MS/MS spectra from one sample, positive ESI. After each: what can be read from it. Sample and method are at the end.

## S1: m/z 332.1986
strong (>30%): 172.1331 [C9H18NO2+] 154.1226 [C9H16NO+]
medium (5-30%): 109.1012 [C8H13+] 98.9841 [C2H4KO2+]
weak (<5%): 137.0961 [C9H13O+]
ID: Best ion formula, uncertain: C18H31KNO2+. This ion alone may not settle the call. It comes off at 9.5 min.

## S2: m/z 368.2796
strong (>30%): 350.2849 333.2064 315.1958 186.1490 [C10H20NO2+] 172.1334 [C9H18NO2+] 168.1383 [C10H18NO+] 154.1227 [C9H16NO+] 133.1013 [C10H13+] 109.1013 [C8H13+] 107.0855 [C8H11+] 95.0856 [C7H11+] 93.0700 [C7H9+] 81.0701 [C6H9+]
medium (5-30%): 196.1698 [C12H22NO+]
ID: Best ion formula, uncertain: C21H38NO4+. It comes off at 9.5 min.

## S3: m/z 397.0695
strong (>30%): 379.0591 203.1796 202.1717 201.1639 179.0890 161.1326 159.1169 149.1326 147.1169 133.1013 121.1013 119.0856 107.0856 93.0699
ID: Losses from the precursor: H2O to 379.0591. Fragments with one fitting formula: 161.1326 C12H17+, 159.1169 C12H15+, 149.1326 C11H17+, 147.1169 C11H15+, 133.1013 C10H13+, 119.0856 C9H11+, 107.0856 C8H11+, 93.0699 C7H9+. Ranked ion formulas (unconfirmed): C16H22BrN4OS+ (score 0.39, explains 91%); C16H17N2O8S+ (score 0.15, explains 77%). It comes off at 9.6 min.

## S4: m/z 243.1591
strong (>30%): 199.1329 [C11H19O3+ loss of C2H4O] 109.1012 [C8H13+]
medium (5-30%): 243.1582 [C13H23O4+ (precursor)] 226.0812 225.1277 183.1169 155.1065 [C9H15O2+ loss of C4H8O2] 137.0961 [C9H13O+] 119.0856 [C9H11+] 95.0856 [C7H11+] 81.0700 [C6H9+]
weak (<5%): 201.1275 99.0441 [C5H7O2+] 91.0543 [C7H7+]
ID: Best ion formula, uncertain: C13H23O4+. It comes off at 9.4 min.

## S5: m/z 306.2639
strong (>30%): 145.1223 [C8H17O2+] 95.0855 [C7H11+]
medium (5-30%): 289.1827 288.2034 271.1697 268.2999 225.1472 213.1484 199.1328 127.0754 [C7H11O2+] 109.1012 [C8H13+] 99.0441 [C5H7O2+] 96.0889 81.0701 [C6H9+]
ID: Best ion formula, uncertain: C16H36NO4+. A better scan would help confirm this. It comes off at 9.5 min.

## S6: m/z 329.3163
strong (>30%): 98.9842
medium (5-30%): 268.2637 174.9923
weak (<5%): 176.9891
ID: Ion C19H41N2O2+, likely [M+H]+ of C19H40N2O2; structure open. Some main peaks are unassigned, so the spectrum may be mixed. It comes off at 9.5 min.

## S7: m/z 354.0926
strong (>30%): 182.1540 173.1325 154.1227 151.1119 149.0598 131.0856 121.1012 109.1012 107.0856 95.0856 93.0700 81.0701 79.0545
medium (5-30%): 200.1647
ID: Fragments with one fitting formula: 151.1119 C10H15O+, 131.0856 C10H11+, 109.1012 C8H13+, 107.0856 C8H11+, 95.0856 C7H11+, 93.0700 C7H9+, 81.0701 C6H9+, 79.0545 C6H7+. Ranked ion formulas (unconfirmed): C17H21ClNO3S+ (score 0.34, explains 92%). It comes off at 9.7 min.

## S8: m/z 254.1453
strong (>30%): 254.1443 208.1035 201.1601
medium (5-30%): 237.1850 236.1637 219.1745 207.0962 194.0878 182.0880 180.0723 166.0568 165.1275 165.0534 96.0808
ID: Losses from the precursor: C2H6O to 208.1035. It comes off at 9.4 min.

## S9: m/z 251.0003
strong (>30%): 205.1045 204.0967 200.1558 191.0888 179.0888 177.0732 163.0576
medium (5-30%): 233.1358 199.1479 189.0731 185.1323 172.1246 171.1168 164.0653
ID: Ion C6H14Cl2O4P+, likely [M+H]+ of C6H13Cl2O4P; structure open. Some main peaks are unassigned, so the spectrum may be mixed. It comes off at 9.4 min.

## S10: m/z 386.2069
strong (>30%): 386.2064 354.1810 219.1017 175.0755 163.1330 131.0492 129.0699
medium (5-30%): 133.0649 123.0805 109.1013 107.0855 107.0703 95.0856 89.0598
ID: Losses from the precursor: CH4O to 354.1810. Fragments with one fitting formula: 163.1330 C8H19O3+, 129.0699 C10H9+, 123.0805 C8H11O+, 109.1013 C8H13+, 107.0855 C8H11+, 107.0703 C4H11O3+, 95.0856 C7H11+, 89.0598 C4H9O2+. Ranked ion formulas (unconfirmed): C21H28N3O4+ (score 0.14, explains 93%). It comes off at 9.5 min.

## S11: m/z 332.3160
strong (>30%): 332.3162 [C19H42NO3+ (precursor)] 239.1642 154.1226 [C9H16NO+] 135.1168 [C10H15+]
medium (5-30%): 284.2948 [C18H38NO+ loss of CH4O2] 191.1794 153.1274 [C10H17O+] 149.1325 [C11H17+] 143.1067 [C8H15O2+] 121.1012 109.1012 [C8H13+] 107.0855 [C8H11+] 95.0855 [C7H11+] 93.0699 [C7H9+]
ID: Best ion formula, uncertain: C19H42NO3+. A better scan would help confirm this. It comes off at 9.8 min.

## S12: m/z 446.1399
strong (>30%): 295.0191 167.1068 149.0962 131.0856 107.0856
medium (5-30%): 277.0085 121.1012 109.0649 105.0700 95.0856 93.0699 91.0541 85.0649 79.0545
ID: Fragments with one fitting formula: 167.1068 C10H15O2+, 149.0962 C10H13O+, 131.0856 C10H11+, 109.0649 C7H9O+, 107.0856 C8H11+, 105.0700 C8H9+, 95.0856 C7H11+, 93.0699 C7H9+, 91.0541 C7H7+, 85.0649 C5H9O+, 79.0545 C6H7+. Ranked ion formulas (unconfirmed): C26H21FNO5+ (score 0.14, explains 87%); C29H20NO4+ (score 0.09, explains 87%). It comes off at 9.7 min.

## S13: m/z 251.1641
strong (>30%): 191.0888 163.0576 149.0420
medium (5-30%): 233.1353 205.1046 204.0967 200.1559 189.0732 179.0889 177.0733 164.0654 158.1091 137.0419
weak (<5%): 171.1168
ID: Best ion formula, uncertain: C15H23O3+. A better scan would help confirm this. Some main peaks are unassigned, so the spectrum may be mixed. It comes off at 9.6 min.

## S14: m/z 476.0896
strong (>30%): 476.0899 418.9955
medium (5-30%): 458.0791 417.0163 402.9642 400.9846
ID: Losses from the precursor: H2O to 458.0791, C3H9N to 417.0163. It comes off at 9.4 min.

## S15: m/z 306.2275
strong (>30%): 213.1485 [C12H21O3+ loss of C3H11NO2] 199.1329
medium (5-30%): 274.2013 [C14H28NO4+ loss of CH4O] 243.1591 [C13H23O4+ loss of C2H9NO] 181.1223 154.1227 [C9H16NO+] 137.0961 [C9H13O+] 119.0856 [C9H11+] 109.1012 [C8H13+] 103.0753 [C5H11O2+] 103.0390 [C4H7O3+] 99.0441 [C5H7O2+]
weak (<5%): 121.1011 95.0855 [C7H11+]
ID: Ion formula C15H32NO5+; adduct and structure open. This ion alone may not settle the call. It comes off at 9.4 min.

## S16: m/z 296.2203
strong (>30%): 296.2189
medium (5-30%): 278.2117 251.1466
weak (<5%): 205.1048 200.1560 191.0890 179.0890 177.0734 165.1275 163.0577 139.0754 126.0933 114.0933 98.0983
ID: Fragments with one fitting formula: 165.1275 C11H17O+, 139.0754 C8H11O2+. It comes off at 9.4 min.

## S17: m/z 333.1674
strong (>30%): 333.1673 [C17H26NaO5+ (precursor)] 98.9843
medium (5-30%): 315.1954 176.9893 107.0856 [C8H11+] 100.9885 95.0856 [C7H11+] 93.0700 [C7H9+] 89.0599 85.0650 [C5H9O+]
weak (<5%): 135.0806 123.0805 [C8H11O+] 119.0857 [C9H11+] 109.0649 [C7H9O+]
ID: Best ion formula, uncertain: C17H26NaO5+. A better scan would help confirm this. It comes off at 9.4 min.

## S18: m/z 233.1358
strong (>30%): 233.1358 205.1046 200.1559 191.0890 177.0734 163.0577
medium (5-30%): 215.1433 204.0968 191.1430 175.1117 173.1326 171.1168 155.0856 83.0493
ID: Losses from the precursor: C2H4 to 205.1046, C3H6 to 191.0890, C4H8 to 177.0734. Ranked ion formulas (unconfirmed): C15H21S+ (score 0.74, explains 84%). Assuming C15H21S+: main product ions: 205.1046 C13H17S+, 191.0890 C12H15S+, 177.0734 C11H13S+, 173.1326 C13H17+, 171.1168 C13H15+, 163.0577 C10H11S+, 155.0856 C12H11+. It comes off at 9.4 min.

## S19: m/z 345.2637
strong (>30%): 309.2426 [C19H33O3+ loss of 2 H2O] 295.2269 [C18H31O3+ loss of CH6O2] 277.2164 [C18H29O2+ loss of CH8O3] 139.1118 [C9H15O+] 121.1012 113.0961 [C7H13O+] 107.0856 [C8H11+] 95.0855 [C7H11+] 85.1013 [C6H13+]
medium (5-30%): 185.1174 [C10H17O3+] 165.1274 [C11H17O+] 149.0962 [C10H13O+] 93.0699 [C7H9+] 81.0700 [C6H9+]
ID: A weak lead: FA 18:1;O3 methyl ester, C19H36O5, [M+H]+. It comes off at 9.7 min.

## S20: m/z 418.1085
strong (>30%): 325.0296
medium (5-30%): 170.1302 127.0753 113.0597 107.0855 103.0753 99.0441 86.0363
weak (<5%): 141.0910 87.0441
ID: Fragments with one fitting formula: 127.0753 C7H11O2+, 113.0597 C6H9O2+, 107.0855 C8H11+, 103.0753 C5H11O2+, 99.0441 C5H7O2+. Ranked ion formulas (unconfirmed): C11H26NNaO12P+ (score 0.09, explains 97%). It comes off at 9.7 min.

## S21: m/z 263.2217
strong (>30%): 151.0965 [C6H15O4+] 89.0598
medium (5-30%): 203.0890 189.0733 177.0733 175.0577 161.0419 133.0859 109.1012 [C8H13+]
weak (<5%): 217.1046 212.1559 107.0703 [C4H11O3+] 95.0856 83.0857 [C6H11+]
ID: [M+H]+ of C14H30O4; a weak lead is 2-[2-(2-octoxyethoxy)ethoxy]ethanol, CCCCCCCCOCCOCCOCCO or something close to it. Class: Organooxygen compounds. It comes off at 9.6 min.
Chance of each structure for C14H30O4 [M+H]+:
  2-[2-(2-octoxyethoxy)ethoxy]ethanol, CCCCCCCCOCCOCCOCCO, p=14%
  something else, p=86%

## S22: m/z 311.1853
strong (>30%): 237.1122 [C13H17O4+ loss of C4H10O] 209.1173 [C12H17O3+]
medium (5-30%): 293.1749 [C17H25O4+ loss of H2O] 255.1228 [C13H19O5+ loss of C4H8] 199.0731 153.0547 [C8H9O3+] 103.0753 [C5H11O2+]
weak (<5%): 311.1837 [C17H27O5+ (precursor)] 191.1067 [C12H15O2+] 181.1223 181.0496 [C9H9O4+] 111.0440 [C6H7O2+]
ID: Ion C17H27O5+, likely [M+H]+ of C17H26O5; structure open. It comes off at 9.4 min.

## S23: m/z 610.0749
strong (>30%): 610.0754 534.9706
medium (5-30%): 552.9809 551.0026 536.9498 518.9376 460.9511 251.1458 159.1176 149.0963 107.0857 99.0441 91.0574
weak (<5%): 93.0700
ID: Losses from the precursor: C3H9N to 551.0026. Fragments with one fitting formula: 149.0963 C10H13O+, 107.0857 C8H11+, 99.0441 C5H7O2+. It comes off at 9.5 min.

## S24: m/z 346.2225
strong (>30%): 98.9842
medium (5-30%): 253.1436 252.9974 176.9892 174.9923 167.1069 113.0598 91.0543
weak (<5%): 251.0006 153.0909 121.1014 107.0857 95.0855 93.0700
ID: Ion formula C17H32NO6+; adduct and structure open. A better scan would help confirm this. Some main peaks are unassigned, so the spectrum may be mixed. It comes off at 9.4 min.

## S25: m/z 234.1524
strong (>30%): 156.1385 [C9H18NO+ loss of C2H6OS]
medium (5-30%): 100.0758 [C5H10NO+]
weak (<5%): 234.1538 [C11H24NO2S+ (precursor)]
ID: Best ion formula, uncertain: C11H24NO2S+. It comes off at 9.6 min.

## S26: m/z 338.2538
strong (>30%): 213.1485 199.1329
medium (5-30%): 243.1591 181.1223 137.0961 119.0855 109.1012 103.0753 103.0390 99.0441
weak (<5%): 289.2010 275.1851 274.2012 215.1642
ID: Ion C16H36NO6+, likely [M+NH4]+ of C16H32O6; structure open. Some main peaks are unassigned, so the spectrum may be mixed. It comes off at 9.4 min.

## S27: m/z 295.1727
strong (>30%): 149.0235 135.0805 [C9H11O+]
medium (5-30%): 295.1707 [C17H27O2S+ (precursor)] 179.0530 [C10H11OS+] 165.0370 [C9H9OS+] 151.0755 [C9H11O2+] 149.0962 [C10H13O+] 134.0727 133.0649 [C9H9O+] 131.0856 [C10H11+] 121.1012 109.0649 [C7H9O+] 107.0856 [C8H11+] 105.0700 [C8H9+]
ID: Best ion formula, uncertain: C17H27O2S+. A better scan would help confirm this. It comes off at 9.4 min.

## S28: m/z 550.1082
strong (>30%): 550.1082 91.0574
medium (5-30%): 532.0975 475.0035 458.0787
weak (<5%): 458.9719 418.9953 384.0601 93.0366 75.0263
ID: Losses from the precursor: H2O to 532.0975. Ranked ion formulas (unconfirmed): C17H28NO17S+ (score 0.11, explains 76%). It comes off at 9.8 min.

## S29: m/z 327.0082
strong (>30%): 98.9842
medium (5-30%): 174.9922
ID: Best ion formula, uncertain: C9H19Cl3O4P+. It comes off at 9.5 min.
Chance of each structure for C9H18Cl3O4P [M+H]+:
  Tris(2-chloropropyl) phosphate, CC(Cl)COP(=O)(OCC(C)Cl)OCC(C)Cl, p=39%
  Tris(1-chloro-2-propyl)phosphate, CC(CCl)OP(=O)(OC(C)CCl)OC(C)CCl, p=17%
  bis(1-chloropropan-2-yl) 2-chloropropyl phosphate, CC(Cl)COP(=O)(OC(C)CCl)OC(C)CCl, p=6%
  1-chloropropan-2-yl bis(2-chloropropyl) phosphate, CC(Cl)COP(=O)(OCC(C)Cl)OC(C)CCl, p=4%
  Tris(3-chloropropyl) phosphate, O=P(OCCCCl)(OCCCCl)OCCCCl, p=4%
  something else, p=30%

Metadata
Source given for the study: environmental samples
MS platform: Q Exactive
Study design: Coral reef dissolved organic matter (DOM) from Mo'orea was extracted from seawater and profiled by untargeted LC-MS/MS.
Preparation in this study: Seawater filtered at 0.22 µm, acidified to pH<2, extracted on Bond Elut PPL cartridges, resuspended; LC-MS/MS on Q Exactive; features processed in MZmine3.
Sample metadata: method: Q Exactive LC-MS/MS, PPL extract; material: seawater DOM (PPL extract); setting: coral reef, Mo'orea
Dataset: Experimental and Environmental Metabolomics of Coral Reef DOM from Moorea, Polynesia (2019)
